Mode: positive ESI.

{"id": "S1", "parentMz": 395.2770, "chargeState": "1+", "mass": [81.0700, 83.0857, 89.0598, 90.0631, 95.0856, 109.1013, 121.1015, 133.0860, 134.0896, 135.1169, 147.1169, 159.1167, 161.1327, 195.1228, 196.1264, 201.1632, 297.2571, 395.2775], "ab": [6, 16, 18, 4, 6, 4, 3, 9, 4, 4, 5, 3, 3, 17, 11, 3, 4, 100], "annotation": ["C6H9+", "C6H11+", "", "", "C7H11+", "C8H13+", "C9H13+", "", "", "C10H15+", "C11H15+", "C12H15+", "C12H17+", "C8H19O5+", "", "C15H21+", "", "precursor"]}
ID: Tentatively the lipid MG 18:1;O (C21H40O5, [M+Na]+). Observed at 5.6 min.

{"id": "S2", "parentMz": 293.2464, "chargeState": "1+", "mass": [81.0700, 93.0700, 95.0493, 95.0856, 107.0855, 109.1013, 119.0855, 121.1010, 123.1168, 133.1015, 137.1327, 145.1013, 151.1118, 173.1325, 177.1278, 243.2108, 275.2002, 293.2467], "ab": [98, 18, 23, 100, 19, 51, 13, 18, 23, 14, 20, 15, 43, 14, 12, 12, 20, 28], "annotation": ["C6H9+", "C7H9+", "C6H7O+", "C7H11+", "C8H11+", "C8H13+", "C9H11+", "C9H13+", "C9H15+", "C10H13+", "C10H17+", "C11H13+", "C10H15O+", "", "C12H17O+", "C18H27+ (CH6O2 lost)", "", "precursor"]}
ID: Tentatively the lipid FA 18:3 methyl ester (C19H32O2, [M+H]+). Observed at 5.5 min.

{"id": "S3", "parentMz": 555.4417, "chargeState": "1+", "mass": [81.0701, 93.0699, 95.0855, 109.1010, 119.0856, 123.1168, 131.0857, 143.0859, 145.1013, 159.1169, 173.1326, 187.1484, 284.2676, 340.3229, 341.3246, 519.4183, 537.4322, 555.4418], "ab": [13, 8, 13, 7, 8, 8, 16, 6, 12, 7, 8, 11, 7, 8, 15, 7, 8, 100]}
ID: Losses from the precursor: H2O to 537.4322. Low-mass fragments fit 173.1326 C13H17+, 159.1169 C12H15+, 145.1013 C11H13+, 143.0859 C11H11+, 131.0857 C10H11+, 123.1168 C9H15+, 119.0856 C9H11+, 109.1010 C8H13+, 95.0855 C7H11+, 93.0699 C7H9+, 81.0701 C6H9+. No formula scored well. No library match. Observed at 5.6 min.

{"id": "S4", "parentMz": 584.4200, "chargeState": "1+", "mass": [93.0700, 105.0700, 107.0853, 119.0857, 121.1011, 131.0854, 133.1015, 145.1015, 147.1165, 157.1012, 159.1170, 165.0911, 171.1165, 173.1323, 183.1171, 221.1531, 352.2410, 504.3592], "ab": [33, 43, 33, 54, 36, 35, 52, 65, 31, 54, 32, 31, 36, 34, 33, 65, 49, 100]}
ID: Low-mass fragments fit 173.1323 C13H17+, 171.1165 C13H15+, 159.1170 C12H15+, 157.1012 C12H13+, 147.1165 C11H15+, 145.1015 C11H13+, 133.1015 C10H13+, 131.0854 C10H11+, 121.1011 C9H13+, 119.0857 C9H11+, 107.0853 C8H11+, 105.0700 C8H9+, 93.0700 C7H9+. No formula scored well. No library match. Observed at 5.8 min.

{"id": "S5", "parentMz": 645.4705, "chargeState": "1+", "mass": [209.1150, 235.1309, 249.1457, 301.2143, 319.2249, 331.2234, 335.2181, 349.2353, 353.2300, 367.2074, 367.2466, 599.4286, 613.4427, 627.4566, 645.4708], "ab": [1, 2, 2, 2, 4, 1, 2, 19, 4, 2, 15, 1, 3, 1, 100], "annotation": ["C10H18NaO3+", "C12H20NaO3+", "C13H22NaO3+", "C18H30NaO2+", "", "", "C18H32NaO4+", "", "C18H34NaO5+", "C18H32NaO6+", "", "C35H60NaO6+ (C2H6O lost)", "C36H62NaO6+ (CH4O lost)", "C37H64NaO6+ (H2O lost)", "precursor"]}
ID: C37H66NaO7+; most likely C37H66O7 as [M+Na]+. No structure assigned. Observed at 5.8 min.

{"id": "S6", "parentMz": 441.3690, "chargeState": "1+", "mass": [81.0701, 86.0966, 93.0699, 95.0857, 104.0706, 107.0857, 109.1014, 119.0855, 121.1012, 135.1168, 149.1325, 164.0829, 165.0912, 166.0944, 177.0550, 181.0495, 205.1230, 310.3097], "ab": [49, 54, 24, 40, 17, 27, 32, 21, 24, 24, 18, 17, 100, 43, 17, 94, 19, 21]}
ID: Low-mass fragments fit 149.1325 C11H17+, 135.1168 C10H15+, 121.1012 C9H13+, 119.0855 C9H11+, 109.1014 C8H13+, 107.0857 C8H11+, 104.0706 C4H10NO2+, 95.0857 C7H11+, 93.0699 C7H9+, 86.0966 C5H12N+, 81.0701 C6H9+. Possible markers: 86.0966 (leucine or isoleucine immonium). No formula scored well. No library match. Observed at 5.8 min.

{"id": "S7", "parentMz": 326.3050, "chargeState": "1+", "mass": [79.0546, 81.0700, 83.0856, 93.0699, 95.0856, 97.1016, 101.0963, 107.0857, 109.1014, 121.1011, 135.1172, 150.8649, 247.2442, 285.2922, 294.7860, 308.2953, 309.2786, 326.3057], "ab": [4, 15, 6, 7, 16, 11, 4, 5, 7, 14, 6, 4, 5, 4, 5, 8, 44, 100], "annotation": ["C6H7+", "C6H9+", "C6H11+", "C7H9+", "C7H11+", "C7H13+", "C6H13O+", "C8H11+", "C8H13+", "C9H13+", "C10H15+", "", "", "", "", "C20H38NO+ (H2O lost)", "C20H37O2+ (NH3 lost)", "precursor"]}
ID: Tentatively the lipid NAE 18:1 (C20H39NO2, [M+H]+). Observed at 5.6 min.

{"id": "S8", "parentMz": 501.3687, "chargeState": "1+", "mass": [86.0965, 104.0528, 120.0807, 132.1021, 133.0320, 150.0584, 324.3263, 352.3211, 501.3693], "ab": [100, 23, 2, 2, 7, 15, 8, 6, 60], "annotation": ["C5H12N+", "C4H10NS+", "", "", "C5H9O2S+", "C5H12NO2S+", "C21H42NO+", "C22H42NO2+", "precursor"]}
ID: Best ion formula, uncertain: C27H53N2O4S+. Class: Carboxylic acids and derivatives. Observed at 5.7 min.

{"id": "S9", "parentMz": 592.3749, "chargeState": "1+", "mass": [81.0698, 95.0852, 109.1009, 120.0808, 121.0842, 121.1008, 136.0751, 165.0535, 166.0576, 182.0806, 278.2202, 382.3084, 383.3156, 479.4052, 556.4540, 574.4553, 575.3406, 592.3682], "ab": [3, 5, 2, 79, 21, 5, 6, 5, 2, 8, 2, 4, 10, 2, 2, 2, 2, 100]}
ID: Low-mass fragments fit 121.1008 C9H13+, 120.0808 C8H10N+, 95.0852 C7H11+. Possible markers: 120.0808 (phenylalanine immonium). No formula scored well. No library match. Observed at 5.5 min.

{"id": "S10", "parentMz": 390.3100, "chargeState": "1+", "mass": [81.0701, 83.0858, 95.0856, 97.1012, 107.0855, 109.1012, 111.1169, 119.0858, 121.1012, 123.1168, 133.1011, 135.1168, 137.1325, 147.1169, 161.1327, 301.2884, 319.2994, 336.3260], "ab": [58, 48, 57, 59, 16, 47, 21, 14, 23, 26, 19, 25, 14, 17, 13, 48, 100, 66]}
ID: Low-mass fragments fit 161.1327 C12H17+, 147.1169 C11H15+, 137.1325 C10H17+, 135.1168 C10H15+, 133.1011 C10H13+, 123.1168 C9H15+, 121.1012 C9H13+, 119.0858 C9H11+, 111.1169 C8H15+, 109.1012 C8H13+, 107.0855 C8H11+, 97.1012 C7H13+, 95.0856 C7H11+, 83.0858 C6H11+, 81.0701 C6H9+. No formula scored well. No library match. Observed at 5.6 min.

{"id": "S11", "parentMz": 412.2881, "chargeState": "1+", "mass": [81.0701, 87.0441, 93.0698, 95.0855, 104.0528, 109.1011, 119.0861, 120.0808, 121.1010, 123.1167, 133.0318, 150.0584, 317.2470, 318.2792, 364.2848, 376.3180, 377.3015, 412.2836], "ab": [11, 3, 2, 8, 64, 5, 2, 30, 2, 5, 41, 100, 3, 5, 21, 3, 5, 12], "annotation": ["C6H9+", "", "", "C7H11+", "C4H10NS+", "C8H13+", "", "C8H10N+", "", "C9H15+", "C5H9O2S+", "C5H12NO2S+", "", "C21H36NO+ (C2H6O2S lost)", "C22H38NO3+ (CH4S lost)", "", "", "precursor"]}
ID: Tentatively the lipid FA 18:2 amide of methionine (C23H41NO3S, [M+H]+). Observed at 5.6 min.

{"id": "S12", "parentMz": 608.4893, "chargeState": "1+", "mass": [79.0544, 81.0701, 93.0700, 95.0856, 105.0700, 107.0855, 109.1012, 121.1012, 131.0855, 133.1013, 135.1168, 147.1171, 173.1170, 275.2001, 277.2159, 279.2318, 295.2262, 573.4507], "ab": [18, 54, 34, 54, 21, 27, 38, 28, 18, 22, 24, 19, 31, 28, 100, 23, 44, 19], "annotation": ["C6H7+", "C6H9+", "C7H9+", "C7H11+", "C8H9+", "C8H11+", "C8H13+", "C9H13+", "C10H11+", "C10H13+", "C10H15+", "C11H15+", "C9H17O3+", "C18H27O2+", "C18H29O2+", "C18H31O2+", "C18H31O3+", "C36H61O5+ (H2O + NH3 lost)"]}
ID: Best ion formula, uncertain: C36H66NO6+. Observed at 5.8 min.

{"id": "S13", "parentMz": 624.4849, "chargeState": "1+", "mass": [79.0545, 81.0699, 93.0701, 95.0855, 97.1012, 107.0855, 109.1012, 121.1012, 125.0963, 135.1170, 137.0962, 139.1115, 149.1327, 151.1122, 161.1328, 277.2160, 293.2110, 295.2264], "ab": [11, 15, 18, 19, 8, 12, 14, 22, 9, 14, 9, 9, 10, 12, 10, 100, 10, 71], "annotation": ["C6H7+", "C6H9+", "C7H9+", "C7H11+", "C7H13+", "C8H11+", "C8H13+", "C9H13+", "C8H13O+", "C10H15+", "C9H13O+", "C9H15O+", "C11H17+", "C10H15O+", "C12H17+", "C18H29O2+", "C18H29O3+", "C18H31O3+"]}
ID: C36H66NO7+; most likely C36H62O7 as [M+NH4]+. No structure assigned. Class: Fatty Acyls. This ion alone may not settle the call. Observed at 5.7 min.

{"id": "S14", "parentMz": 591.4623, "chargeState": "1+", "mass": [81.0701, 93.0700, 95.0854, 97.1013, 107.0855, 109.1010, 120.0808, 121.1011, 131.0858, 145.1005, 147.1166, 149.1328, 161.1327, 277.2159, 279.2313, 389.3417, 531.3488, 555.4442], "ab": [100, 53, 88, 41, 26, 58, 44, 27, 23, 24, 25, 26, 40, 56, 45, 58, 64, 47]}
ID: Losses from the precursor: 2 H2O to 555.4442. Low-mass fragments fit 161.1327 C12H17+, 149.1328 C11H17+, 147.1166 C11H15+, 145.1005 C11H13+, 131.0858 C10H11+, 121.1011 C9H13+, 120.0808 C8H10N+, 109.1010 C8H13+, 107.0855 C8H11+, 97.1013 C7H13+, 95.0854 C7H11+, 93.0700 C7H9+, 81.0701 C6H9+. Possible markers: 120.0808 (phenylalanine immonium). No formula scored well. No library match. Observed at 5.7 min.

{"id": "S15", "parentMz": 631.4543, "chargeState": "1+", "mass": [195.0990, 235.1305, 317.2081, 319.2245, 333.2039, 335.2192, 349.1995, 351.2141, 353.2293, 491.3339, 531.3651, 613.4471, 631.4548], "ab": [5, 1, 1, 23, 1, 19, 1, 2, 3, 3, 1, 4, 100], "annotation": ["C9H16NaO3+", "C12H20NaO3+", "C18H30NaO3+", "C18H32NaO3+", "", "C18H32NaO4+", "", "C18H32NaO5+", "C18H34NaO5+", "", "C30H52NaO6+", "C36H62NaO6+ (H2O lost)", "precursor"]}
ID: C36H64NaO7+; most likely C36H64O7 as [M+Na]+. No structure assigned. Observed at 5.8 min.

{"id": "S16", "parentMz": 613.4437, "chargeState": "1+", "mass": [221.1150, 235.1303, 317.2086, 319.2243, 333.2040, 335.2191, 337.2344, 595.4335, 613.4443], "ab": [1, 1, 15, 3, 1, 12, 1, 5, 100], "annotation": ["C11H18NaO3+", "C12H20NaO3+", "C18H30NaO3+", "C18H32NaO3+", "", "C18H32NaO4+", "C18H34NaO4+", "C36H60NaO5+ (H2O lost)", "precursor"]}
ID: Best ion formula, uncertain: C36H62NaO6+. Observed at 5.8 min.

{"id": "S17", "parentMz": 629.4400, "chargeState": "1+", "mass": [195.0994, 235.1306, 317.2086, 333.2030, 335.2191, 351.2142, 516.3864, 611.4288, 629.4395], "ab": [4, 2, 84, 2, 30, 1, 1, 4, 100], "annotation": ["C9H16NaO3+", "", "C18H30NaO3+", "", "C18H32NaO4+", "", "", "C36H60NaO6+ (H2O lost)", "precursor"]}
ID: C36H62NaO7+; most likely C36H62O7 as [M+Na]+. No structure assigned. Class: Fatty Acyls. Observed at 5.7 min.

{"id": "S18", "parentMz": 355.2835, "chargeState": "1+", "mass": [81.0701, 83.0857, 93.0700, 95.0856, 97.1013, 107.0856, 109.1013, 121.1013, 123.1169, 133.1013, 135.1169, 149.1326, 161.1327, 163.1483, 245.2264, 263.2368, 337.2735, 355.2824], "ab": [88, 24, 23, 85, 24, 24, 59, 40, 37, 29, 23, 23, 30, 24, 71, 73, 44, 100], "annotation": ["C6H9+", "C6H11+", "C7H9+", "C7H11+", "C7H13+", "C8H11+", "C8H13+", "C9H13+", "C9H15+", "C10H13+", "C10H15+", "C11H17+", "C12H17+", "C12H19+", "C18H29+", "C18H31O+ (C3H8O3 lost)", "C21H37O3+ (H2O lost)", "precursor"]}
ID: C21H39O4+; most likely C21H38O4 as [M+H]+. No structure assigned. Observed at 5.6 min.

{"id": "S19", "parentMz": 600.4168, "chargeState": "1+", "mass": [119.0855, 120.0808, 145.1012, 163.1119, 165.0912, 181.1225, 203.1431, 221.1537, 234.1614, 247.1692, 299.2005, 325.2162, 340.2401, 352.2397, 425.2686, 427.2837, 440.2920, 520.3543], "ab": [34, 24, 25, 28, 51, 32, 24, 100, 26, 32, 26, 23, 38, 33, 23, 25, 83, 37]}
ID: Low-mass fragments fit 145.1012 C11H13+, 120.0808 C8H10N+, 119.0855 C9H11+. Possible markers: 120.0808 (phenylalanine immonium). Formula candidates: C36H59NO4P+ (100% of fragment height). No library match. Observed at 5.8 min.

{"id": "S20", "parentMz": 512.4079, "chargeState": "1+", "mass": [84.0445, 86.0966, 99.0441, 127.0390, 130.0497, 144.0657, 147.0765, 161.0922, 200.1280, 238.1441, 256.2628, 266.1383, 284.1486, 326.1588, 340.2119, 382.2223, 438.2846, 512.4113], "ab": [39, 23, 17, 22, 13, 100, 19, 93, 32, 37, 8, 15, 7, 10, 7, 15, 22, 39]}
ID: Low-mass fragments fit 144.0657 C6H10NO3+, 130.0497 C5H8NO3+, 86.0966 C5H12N+, 84.0445 C4H6NO+. Possible markers: 86.0966 (leucine or isoleucine immonium), 84.0445 (glutamate or glutamine fragment). No formula scored well. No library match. Observed at 5.6 min.

{"id": "S21", "parentMz": 408.3689, "chargeState": "1+", "mass": [83.0855, 85.1014, 89.0598, 97.1013, 107.0703, 111.1168, 133.0859, 151.0967, 177.1120, 194.2128, 195.1229, 220.7770, 260.7809, 285.2790, 304.8667, 391.3419], "ab": [2, 15, 100, 2, 6, 1, 43, 6, 9, 1, 42, 1, 1, 3, 1, 36], "annotation": ["", "C6H13+", "", "", "C4H11O3+", "", "", "C6H15O4+", "", "", "C8H19O5+", "", "", "", "", "C22H47O5+ (NH3 lost)"]}
ID: Tentatively 2-[2-[2-(2-tetradecoxyethoxy)ethoxy]ethoxy]ethanol, CCCCCCCCCCCCCCOCCOCCOCCOCCO or a related isomer (C22H46O5, [M+NH4]+). Class: Organooxygen compounds. Observed at 5.7 min.
Candidates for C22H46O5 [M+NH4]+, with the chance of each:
  2-[2-[2-(2-tetradecoxyethoxy)ethoxy]ethoxy]ethanol, CCCCCCCCCCCCCCOCCOCCOCCOCCO: 0.69
  not listed: 0.31

{"id": "S22", "parentMz": 407.2550, "chargeState": "1+", "mass": [81.0700, 83.0855, 85.1015, 95.0857, 109.1012, 112.9999, 149.0234, 169.0262, 361.2983], "ab": [2, 1, 2, 3, 1, 47, 1, 100, 1], "annotation": ["", "", "", "", "", "CH6O4P+", "", "C4H10O5P+", ""]}
ID: C20H40O6P+; most likely C20H39O6P as [M+H]+. No structure assigned. Class: Glycerophospholipids. Observed at 5.6 min.
Candidates, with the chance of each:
  CCCCCCCCCCCCCCCC(=O)OCC1COP(=O)(OC)O1 as [M+H]+ (in silico): 0.16
  CCCCCCCCCCCCCCCC(=O)OCC(O)COP(=O)(O)OC as [M+H-H2O]+: 0.09
  not listed: 0.75

{"id": "S23", "parentMz": 482.4041, "chargeState": "1+", "mass": [85.1013, 86.0966, 87.0442, 89.0598, 107.0703, 133.0859, 151.0964, 177.1122, 195.1228, 221.1391, 239.1492, 283.1747, 348.3271, 447.3471, 465.3775, 482.3998], "ab": [5, 3, 2, 100, 2, 64, 1, 22, 4, 1, 4, 58, 2, 2, 5, 14], "annotation": ["C6H13+", "", "", "", "", "", "", "", "", "", "C10H23O6+", "C12H27O7+", "", "", "C25H53O7+ (NH3 lost)", "precursor"]}
ID: C25H56NO7+; most likely C25H52O7 as [M+NH4]+. No structure assigned. Class: Organooxygen compounds. Observed at 5.6 min.
Candidates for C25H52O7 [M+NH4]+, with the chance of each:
  CCCCCCCCCCCCCOCCOCCOCCOCCOCCOCCO: 0.27
  CCCCCCCCCCCC(C)OCCOCCOCCOCCOCCOCCO (in silico): 0.08
  not listed: 0.65

{"id": "S24", "parentMz": 558.3889, "chargeState": "1+", "mass": [84.0445, 86.0965, 87.0997, 101.0709, 120.0808, 130.0500, 136.0758, 137.0795, 147.0765, 182.0806, 183.0744, 282.2786, 348.3274, 349.3304, 398.3042, 399.3084, 541.3598, 558.3882], "ab": [7, 9, 2, 2, 19, 24, 8, 2, 27, 1, 1, 1, 1, 1, 1, 2, 2, 100], "annotation": ["C4H6NO+", "C5H12N+", "", "C4H9N2O+", "C8H10N+", "C5H8NO3+", "C8H10NO+", "", "C5H11N2O3+", "C9H12NO3+", "", "", "", "", "", "", "C30H50N2NaO5+ (NH3 lost)", "precursor"]}
ID: C30H53N3NaO5+; most likely C30H53N3O5 as [M+Na]+. No structure assigned. This ion alone may not settle the call. Observed at 5.5 min.

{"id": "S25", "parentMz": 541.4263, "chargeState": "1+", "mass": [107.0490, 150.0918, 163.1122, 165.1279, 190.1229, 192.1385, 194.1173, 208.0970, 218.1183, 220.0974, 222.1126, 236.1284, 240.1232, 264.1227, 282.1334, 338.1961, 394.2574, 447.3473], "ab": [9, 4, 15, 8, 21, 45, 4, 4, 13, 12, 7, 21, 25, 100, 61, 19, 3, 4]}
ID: Low-mass fragments fit 165.1279 C11H17O+, 163.1122 C11H15O+. No formula scored well. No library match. Observed at 5.8 min.

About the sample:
Source: Zea mays, Bacillus subtilis
Instrument: Q-Exactive
Preparation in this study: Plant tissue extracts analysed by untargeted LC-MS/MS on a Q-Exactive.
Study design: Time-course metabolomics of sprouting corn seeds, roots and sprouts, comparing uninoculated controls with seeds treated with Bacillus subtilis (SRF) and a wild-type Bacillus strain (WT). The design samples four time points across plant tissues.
Sample: material: seed; time: time point T3
Project: Corn Time Laps II
Accession: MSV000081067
